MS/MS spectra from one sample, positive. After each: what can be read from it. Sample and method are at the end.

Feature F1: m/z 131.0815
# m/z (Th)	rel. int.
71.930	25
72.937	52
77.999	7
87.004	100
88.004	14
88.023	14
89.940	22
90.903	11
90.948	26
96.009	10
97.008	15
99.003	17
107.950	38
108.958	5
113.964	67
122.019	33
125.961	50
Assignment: Tentative composition C5H11N2O2+. Some main peaks are unassigned, so the spectrum may be mixed. Eluted at 0.1 min.

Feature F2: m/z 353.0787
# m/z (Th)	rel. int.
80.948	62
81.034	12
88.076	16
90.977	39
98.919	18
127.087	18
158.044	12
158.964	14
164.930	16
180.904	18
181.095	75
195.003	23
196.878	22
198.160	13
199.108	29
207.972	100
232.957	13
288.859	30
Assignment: Small ions: 127.087 C6H11N2O+, 88.076 C4H10NO+, 81.034 C5H5O+. No formula scored well. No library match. Eluted at 0.3 min.

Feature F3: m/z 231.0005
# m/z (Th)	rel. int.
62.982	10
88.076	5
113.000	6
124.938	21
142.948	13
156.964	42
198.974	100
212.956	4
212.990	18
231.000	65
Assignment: Neutral losses: H2O to 212.990, CH4O to 198.974. Formula candidates: C6H7N4O2S2+ (42% of fragment height). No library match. Eluted at 0.3 min.

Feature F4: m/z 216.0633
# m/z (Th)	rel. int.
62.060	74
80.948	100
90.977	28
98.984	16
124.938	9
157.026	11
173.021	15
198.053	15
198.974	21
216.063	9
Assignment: Tentative composition C5H15NO6P+. Some main peaks are unassigned, so the spectrum may be mixed. Eluted at 0.3 min.

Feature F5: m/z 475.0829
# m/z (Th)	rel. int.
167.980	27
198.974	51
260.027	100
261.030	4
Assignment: Formula candidates: C17H19N2O14+ (91% of fragment height). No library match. Eluted at 0.3 min.

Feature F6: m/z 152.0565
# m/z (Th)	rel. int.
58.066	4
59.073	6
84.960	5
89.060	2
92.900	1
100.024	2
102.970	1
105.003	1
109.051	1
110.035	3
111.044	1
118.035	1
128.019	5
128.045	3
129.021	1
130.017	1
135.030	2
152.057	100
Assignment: Tentative composition C5H6N5O+. Eluted at 0.3 min.

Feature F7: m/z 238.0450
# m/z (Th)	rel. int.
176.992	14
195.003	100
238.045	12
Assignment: Tentatively glycerol-3-phosphoethanolamine, NCCOP(=O)(O)OCC(O)CO (C5H14NO6P, [M+Na]+). Confidence 0.64. Eluted at 0.3 min.
Structure candidates for C5H14NO6P [M+Na]+, most likely first: 64% glycerol-3-phosphoethanolamine, NCCOP(=O)(O)OCC(O)CO | 36% not listed
Peaks: 176.992 C3H7NaO5P+ loss of C2H7NO | 195.003 C3H9NaO6P+ loss of C2H5N | 238.045 precursor

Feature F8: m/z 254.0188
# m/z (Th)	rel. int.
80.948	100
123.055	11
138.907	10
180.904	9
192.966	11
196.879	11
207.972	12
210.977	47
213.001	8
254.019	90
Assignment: Tentative composition C5H14KNO6P+. Another ion of the same compound would help confirm this. Eluted at 0.3 min.

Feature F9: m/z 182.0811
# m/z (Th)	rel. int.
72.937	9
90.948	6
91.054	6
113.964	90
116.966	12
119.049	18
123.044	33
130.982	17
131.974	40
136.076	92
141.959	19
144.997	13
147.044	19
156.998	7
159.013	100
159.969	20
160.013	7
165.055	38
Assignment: Ion formula C9H12NO3+; adduct and structure open. Some main peaks are unassigned, so the spectrum may be mixed. Eluted at 0.4 min.

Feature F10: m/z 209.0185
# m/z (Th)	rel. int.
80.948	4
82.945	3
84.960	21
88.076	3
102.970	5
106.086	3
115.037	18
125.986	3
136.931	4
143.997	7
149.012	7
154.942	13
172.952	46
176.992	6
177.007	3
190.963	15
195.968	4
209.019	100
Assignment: C4H11NaO6P+; most likely C4H11O6P as [M+Na]+. No structure assigned. Eluted at 0.3 min.

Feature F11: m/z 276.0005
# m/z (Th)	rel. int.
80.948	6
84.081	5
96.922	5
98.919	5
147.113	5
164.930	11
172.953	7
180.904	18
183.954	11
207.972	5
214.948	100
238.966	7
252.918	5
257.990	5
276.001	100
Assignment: Likely inorganic or metal-containing ion. Confidence 0.80. Eluted at 0.3 min.

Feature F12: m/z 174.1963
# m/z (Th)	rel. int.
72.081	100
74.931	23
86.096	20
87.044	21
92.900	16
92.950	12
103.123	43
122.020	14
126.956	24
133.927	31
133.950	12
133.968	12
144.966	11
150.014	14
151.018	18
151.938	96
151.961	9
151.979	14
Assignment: C9H24N3+; most likely C9H23N3 as [M+H]+. No structure assigned. Some main peaks are unassigned, so the spectrum may be mixed. Eluted at 0.6 min.

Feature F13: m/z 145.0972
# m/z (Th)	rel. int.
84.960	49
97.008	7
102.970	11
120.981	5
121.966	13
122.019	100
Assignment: Tentative composition C6H13N2O2+. Some main peaks are unassigned, so the spectrum may be mixed. Eluted at 0.1 min.

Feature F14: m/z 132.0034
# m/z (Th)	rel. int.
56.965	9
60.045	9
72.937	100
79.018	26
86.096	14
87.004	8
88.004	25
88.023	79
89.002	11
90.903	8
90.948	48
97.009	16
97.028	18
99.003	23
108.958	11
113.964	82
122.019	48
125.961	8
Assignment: No formula scored well. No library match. Eluted at 0.5 min.

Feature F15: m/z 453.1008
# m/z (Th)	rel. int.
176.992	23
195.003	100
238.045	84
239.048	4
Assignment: Tentative composition C10H28N2NaO12P2+. Confidence 0.77. Eluted at 0.3 min.
Peaks: 238.045 C5H14NNaO6P+

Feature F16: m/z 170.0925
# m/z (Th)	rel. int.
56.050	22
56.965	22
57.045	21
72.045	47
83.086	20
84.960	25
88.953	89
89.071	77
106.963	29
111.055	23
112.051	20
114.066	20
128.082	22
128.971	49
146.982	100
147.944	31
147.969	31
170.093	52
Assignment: Tentative composition C7H12N3O2+. Eluted at 0.1 min.

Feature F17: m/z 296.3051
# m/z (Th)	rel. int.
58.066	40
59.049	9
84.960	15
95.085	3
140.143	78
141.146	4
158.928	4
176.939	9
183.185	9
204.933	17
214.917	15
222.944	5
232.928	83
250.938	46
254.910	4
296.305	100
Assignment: Small ions: 140.143 C9H18N+, 59.049 C3H7O+, 58.066 C3H8N+. No formula scored well. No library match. Eluted at 0.6 min.

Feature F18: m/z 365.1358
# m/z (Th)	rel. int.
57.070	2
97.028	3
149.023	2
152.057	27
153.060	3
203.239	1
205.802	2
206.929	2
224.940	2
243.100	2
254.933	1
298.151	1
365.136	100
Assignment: Ion formula C20H22NaO5+; adduct and structure open. Another ion of the same compound would help confirm this. Eluted at 0.4 min.

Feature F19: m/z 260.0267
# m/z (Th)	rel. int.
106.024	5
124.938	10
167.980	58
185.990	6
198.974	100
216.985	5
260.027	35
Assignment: Likely inorganic or metal-containing ion. Confidence 0.80. Eluted at 0.3 min.

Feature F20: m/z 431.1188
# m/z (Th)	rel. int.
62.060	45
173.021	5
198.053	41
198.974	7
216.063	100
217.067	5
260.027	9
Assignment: Tentative composition C10H29N2O12P2+. Likely class: Glycerophospholipids. Confidence 0.84. Eluted at 0.3 min.
Peaks: 62.060 C2H8NO+ | 173.021 C3H10O6P+ | 198.053 C5H13NO5P+ | 198.974 C2H4N2O7P+ | 216.063 C5H15NO6P+

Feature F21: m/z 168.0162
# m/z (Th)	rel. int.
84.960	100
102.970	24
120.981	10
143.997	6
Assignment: Likely inorganic or metal-containing ion. Confidence 0.80. Eluted at 0.6 min.

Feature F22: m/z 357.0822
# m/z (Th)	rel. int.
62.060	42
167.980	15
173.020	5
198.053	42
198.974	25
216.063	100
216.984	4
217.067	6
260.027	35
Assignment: Neutral losses: C2H8NO4P to 216.063. Small ions: 62.060 C2H8NO+. Formula candidates: C12H19N2NaO7P+ (73% of fragment height). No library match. Eluted at 0.3 min.

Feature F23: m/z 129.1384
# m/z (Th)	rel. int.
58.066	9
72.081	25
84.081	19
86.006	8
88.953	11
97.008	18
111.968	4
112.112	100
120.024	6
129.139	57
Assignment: C7H17N2+; most likely C7H16N2 as [M+H]+. No structure assigned. Confidence 0.88. Eluted at 0.6 min.
Structure candidates for C7H16N2 [M+H]+, most likely first: 22% 3-pyrrolidin-1-ylpropan-1-amine, NCCCN1CCCC1 | 78% not listed
Peaks: 58.066 C3H8N+ loss of C4H9N | 72.081 C4H10N+ loss of C3H7N | 84.081 C5H10N+ loss of C2H7N | 112.112 C7H14N+ loss of NH3 | 129.139 precursor

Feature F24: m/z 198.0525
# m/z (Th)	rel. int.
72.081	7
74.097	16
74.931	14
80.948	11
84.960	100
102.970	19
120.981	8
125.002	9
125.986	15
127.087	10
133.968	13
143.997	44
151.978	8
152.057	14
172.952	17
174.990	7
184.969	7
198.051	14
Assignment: Reads as calcium adduct ion (CaC3H14N2O5+). Confidence 0.63. Eluted at 0.3 min.

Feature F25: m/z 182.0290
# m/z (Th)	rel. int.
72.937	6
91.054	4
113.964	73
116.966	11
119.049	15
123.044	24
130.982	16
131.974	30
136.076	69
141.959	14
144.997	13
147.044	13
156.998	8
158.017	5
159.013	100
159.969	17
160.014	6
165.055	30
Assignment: No formula scored well. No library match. Eluted at 0.4 min.

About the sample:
Sample origin: Leptospira
Acquired on: Q Exactive
Preparation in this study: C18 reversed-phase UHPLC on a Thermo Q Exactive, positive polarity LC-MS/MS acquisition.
This injection: medium: EMJH medium; method: C18 RP-UHPLC Q Exactive positive mode
Keywords: Metabolomics, Leptospira
Accession: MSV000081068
